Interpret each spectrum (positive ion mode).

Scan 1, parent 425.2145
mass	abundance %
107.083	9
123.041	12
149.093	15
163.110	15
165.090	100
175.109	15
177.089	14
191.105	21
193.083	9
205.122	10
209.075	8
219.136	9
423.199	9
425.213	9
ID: Tentative composition C20H34NaO8+. The call may need more than this one scan. (p = 0.61). It comes off at 671 s.
Fragment ions: 123.041 C5H8NaO2+; 163.110 C11H15O+; 165.090 C10H13O2+; 177.089 C11H13O2+; 191.105 C12H15O2+; 205.122 C13H17O2+; 209.075 C9H14NaO4+; 219.136 C14H19O2+; 425.213 precursor

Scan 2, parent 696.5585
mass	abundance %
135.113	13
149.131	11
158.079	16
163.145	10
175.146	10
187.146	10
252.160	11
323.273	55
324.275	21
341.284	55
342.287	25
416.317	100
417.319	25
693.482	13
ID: Ion formula C44H74NO5+; adduct and structure open. A better scan would help confirm this. It comes off at 680 s.

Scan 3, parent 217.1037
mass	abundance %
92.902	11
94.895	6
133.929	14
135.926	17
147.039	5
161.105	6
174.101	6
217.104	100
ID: Likely inorganic or metal-containing ion. (p = 0.80). It comes off at 683 s.

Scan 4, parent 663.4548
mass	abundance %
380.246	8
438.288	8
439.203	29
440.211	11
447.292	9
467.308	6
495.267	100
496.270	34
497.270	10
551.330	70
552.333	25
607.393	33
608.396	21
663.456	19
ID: [M+H]+ of C42H63O4P, probably Tris(2,4-di-tert-butylphenyl)phosphate, CC(C)(C)c1ccc(OP(=O)(Oc2ccc(C(C)(C)C)cc2C(C)(C)C)Oc2ccc(C(C)(C)C)cc2C(C)(C)C)c(C(C)(C)C)c1. It comes off at 716 s.

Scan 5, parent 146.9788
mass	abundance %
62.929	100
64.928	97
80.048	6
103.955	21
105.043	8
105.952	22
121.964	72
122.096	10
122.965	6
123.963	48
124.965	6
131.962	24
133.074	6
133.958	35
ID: Likely inorganic or metal-containing ion. (p = 0.80). It comes off at 786 s.

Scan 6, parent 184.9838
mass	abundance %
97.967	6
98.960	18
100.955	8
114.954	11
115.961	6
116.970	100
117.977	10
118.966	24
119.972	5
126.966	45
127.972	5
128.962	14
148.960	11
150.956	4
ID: Likely inorganic or metal-containing ion. (p = 0.80). It comes off at 793 s.

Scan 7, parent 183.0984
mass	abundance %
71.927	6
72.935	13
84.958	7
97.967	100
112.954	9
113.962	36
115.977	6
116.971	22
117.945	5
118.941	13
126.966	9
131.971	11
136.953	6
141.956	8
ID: Likely inorganic or metal-containing ion. (p = 0.80). It comes off at 824 s.

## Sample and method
Source: Homo sapiens
Mass spectrometer: maXis
Study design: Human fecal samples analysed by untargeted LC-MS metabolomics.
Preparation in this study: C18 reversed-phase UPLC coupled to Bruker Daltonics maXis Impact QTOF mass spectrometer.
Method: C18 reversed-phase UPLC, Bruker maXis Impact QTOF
Material: feces
Title: ONR - Human- QTOF
MassIVE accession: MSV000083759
